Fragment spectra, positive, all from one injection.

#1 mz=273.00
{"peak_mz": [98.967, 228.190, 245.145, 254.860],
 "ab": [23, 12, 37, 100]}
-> Reads as inorganic or metal-containing ion. This scan alone may not settle the call. It comes off at 16.1 min.

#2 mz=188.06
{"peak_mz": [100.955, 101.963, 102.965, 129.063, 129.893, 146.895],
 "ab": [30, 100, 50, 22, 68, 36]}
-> Reads as inorganic or metal-containing ion. It comes off at 16.1 min.

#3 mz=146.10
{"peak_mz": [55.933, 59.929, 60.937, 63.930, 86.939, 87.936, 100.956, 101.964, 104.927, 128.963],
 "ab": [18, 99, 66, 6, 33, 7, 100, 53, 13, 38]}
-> Reads as inorganic or metal-containing ion. It comes off at 16.1 min.

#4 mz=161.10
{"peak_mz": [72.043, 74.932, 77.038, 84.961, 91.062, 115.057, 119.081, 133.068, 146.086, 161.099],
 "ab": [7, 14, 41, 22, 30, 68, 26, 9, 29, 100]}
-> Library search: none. No formula scored well. It comes off at 16.1 min.

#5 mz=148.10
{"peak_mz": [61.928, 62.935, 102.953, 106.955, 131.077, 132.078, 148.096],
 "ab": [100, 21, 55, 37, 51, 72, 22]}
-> Reads as inorganic or metal-containing ion. This scan alone may not settle the call. It comes off at 16.1 min.

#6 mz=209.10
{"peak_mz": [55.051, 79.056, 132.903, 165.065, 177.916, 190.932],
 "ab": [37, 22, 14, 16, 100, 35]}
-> Reads as inorganic or metal-containing ion. This scan alone may not settle the call. It comes off at 16.1 min.

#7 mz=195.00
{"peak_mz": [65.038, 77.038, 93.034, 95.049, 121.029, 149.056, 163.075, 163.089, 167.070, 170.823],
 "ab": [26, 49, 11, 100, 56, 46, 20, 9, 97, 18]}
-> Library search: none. No formula scored well. It comes off at 16.1 min.

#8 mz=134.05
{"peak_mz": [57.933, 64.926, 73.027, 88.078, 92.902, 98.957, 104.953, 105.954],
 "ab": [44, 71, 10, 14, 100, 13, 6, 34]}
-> Reads as inorganic or metal-containing ion. It comes off at 16.1 min.

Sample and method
Source: Mus musculus
Mass spectrometer: ABI Sciex 5600 TripleTOF
Preparation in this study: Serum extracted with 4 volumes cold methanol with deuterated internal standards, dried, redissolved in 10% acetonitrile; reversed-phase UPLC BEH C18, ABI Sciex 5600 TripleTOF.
Material: serum
Treatment: none (chow diet)
Genotype: Ahr heterozygous (Ahr+/-)
This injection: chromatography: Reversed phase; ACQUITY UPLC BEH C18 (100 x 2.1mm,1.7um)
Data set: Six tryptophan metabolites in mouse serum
